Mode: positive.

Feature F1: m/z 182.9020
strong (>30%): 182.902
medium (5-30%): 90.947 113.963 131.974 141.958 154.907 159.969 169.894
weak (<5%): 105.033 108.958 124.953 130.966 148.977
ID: Likely inorganic or metal-containing ion. Confidence 0.80. Retention 0.7 min.

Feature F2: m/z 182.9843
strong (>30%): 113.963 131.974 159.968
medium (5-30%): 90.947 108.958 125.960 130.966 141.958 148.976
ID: Likely inorganic or metal-containing ion. Confidence 0.80. Retention 1.3 min.

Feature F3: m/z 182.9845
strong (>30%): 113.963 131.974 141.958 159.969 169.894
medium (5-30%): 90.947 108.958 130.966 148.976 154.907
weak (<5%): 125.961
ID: Likely inorganic or metal-containing ion. Confidence 0.80. Retention 0.8 min.

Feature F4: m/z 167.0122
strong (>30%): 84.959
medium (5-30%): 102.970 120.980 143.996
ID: Likely inorganic or metal-containing ion. Confidence 0.80. Retention 0.9 min.

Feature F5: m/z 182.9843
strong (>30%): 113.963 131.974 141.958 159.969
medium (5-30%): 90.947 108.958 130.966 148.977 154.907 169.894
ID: Reads as iron adduct ion (FeC5H7N2O2+). Confidence 0.91. Retention 1.1 min.

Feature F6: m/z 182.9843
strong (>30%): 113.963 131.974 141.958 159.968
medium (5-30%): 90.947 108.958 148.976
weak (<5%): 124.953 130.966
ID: Reads as iron adduct ion (FeC5H7N2O2+). Confidence 0.91. Retention 1.2 min.

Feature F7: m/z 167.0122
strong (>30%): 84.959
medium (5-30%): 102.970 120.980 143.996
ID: Likely inorganic or metal-containing ion. Confidence 0.80. Retention 0.8 min.

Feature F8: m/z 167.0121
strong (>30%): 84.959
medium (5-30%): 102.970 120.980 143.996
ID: Likely inorganic or metal-containing ion. Confidence 0.80. Retention 1.0 min.

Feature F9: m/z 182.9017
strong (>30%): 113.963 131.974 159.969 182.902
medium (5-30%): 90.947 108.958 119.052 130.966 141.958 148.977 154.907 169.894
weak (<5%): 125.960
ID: Likely inorganic or metal-containing ion. Confidence 0.80. Retention 0.9 min.

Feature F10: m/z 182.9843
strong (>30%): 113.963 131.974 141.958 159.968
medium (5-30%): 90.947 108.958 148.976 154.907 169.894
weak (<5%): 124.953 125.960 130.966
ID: Reads as iron adduct ion (FeC5H7N2O2+). Confidence 0.91. Retention 1.0 min.

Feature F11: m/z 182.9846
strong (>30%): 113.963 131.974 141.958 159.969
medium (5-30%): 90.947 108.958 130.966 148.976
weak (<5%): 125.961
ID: Reads as iron adduct ion (FeC5H7N2O2+). Confidence 0.91. Retention 0.5 min.

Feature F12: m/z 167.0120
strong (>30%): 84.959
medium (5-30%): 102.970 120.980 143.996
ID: Likely inorganic or metal-containing ion. Confidence 0.80. Retention 1.3 min.

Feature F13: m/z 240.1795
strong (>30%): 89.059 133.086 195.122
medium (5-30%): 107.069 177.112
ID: Likely 3,6,9,12-Tetraoxatetradecan-1-ol, CCOCCOCCOCCOCCO (C10H22O5, [M+NH4]+). Confidence 0.73. Retention 1.2 min.
Chance of each structure for C10H22O5 [M+NH4]+: 3,6,9,12-Tetraoxatetradecan-1-ol, CCOCCOCCOCCOCCO, p=0.73; none of these, p=0.27
Fragment ions: m/z 195.122 C8H19O5+ loss of C2H7N; m/z 177.112 C8H17O4+ loss of C2H9NO; m/z 107.069 C4H11O3+; m/z 89.059 C4H9O2+

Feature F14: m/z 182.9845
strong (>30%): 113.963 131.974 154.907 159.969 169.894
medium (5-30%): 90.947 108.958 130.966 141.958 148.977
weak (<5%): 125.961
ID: Likely inorganic or metal-containing ion. Confidence 0.80. Retention 0.7 min.

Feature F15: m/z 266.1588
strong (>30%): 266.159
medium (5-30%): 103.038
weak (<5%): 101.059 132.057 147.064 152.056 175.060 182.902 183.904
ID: By mass alone: 103.038 C4H7O3+, 101.059 C5H9O2+. Retention 0.7 min.

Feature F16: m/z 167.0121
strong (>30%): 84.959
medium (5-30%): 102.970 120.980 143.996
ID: Likely inorganic or metal-containing ion. Confidence 0.80. Retention 0.6 min.

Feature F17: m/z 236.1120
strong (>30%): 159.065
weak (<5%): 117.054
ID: Likely triacetin, CC(=O)OCC(COC(C)=O)OC(C)=O or a close isomer (C9H14O6, [M+NH4]+). Confidence 0.80. Retention 0.9 min.
Chance of each structure for C9H14O6 [M+NH4]+: triacetin, CC(=O)OCC(COC(C)=O)OC(C)=O, p=0.48; none of these, p=0.52
Fragment ions: m/z 159.065 C7H11O4+ loss of C2H7NO2; m/z 117.054 C5H9O3+

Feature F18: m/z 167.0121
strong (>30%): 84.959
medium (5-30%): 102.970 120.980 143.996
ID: Likely inorganic or metal-containing ion. Confidence 0.80. Retention 1.1 min.

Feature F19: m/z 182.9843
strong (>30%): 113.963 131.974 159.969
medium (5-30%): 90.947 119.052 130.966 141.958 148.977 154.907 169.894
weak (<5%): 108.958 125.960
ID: Reads as iron adduct ion (FeC5H7N2O2+). Confidence 0.91. Retention 0.9 min.

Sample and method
Source given for the study: environmental samples
Instrument: Q Exactive
Run details: method: C18 reverse phase, positive mode, Q Exactive; material: soil dissolved organic matter; setting: Amazon rain-forest soil; extract: solid phase extraction (PPL), methanol
Project: Soil DOM
Keywords: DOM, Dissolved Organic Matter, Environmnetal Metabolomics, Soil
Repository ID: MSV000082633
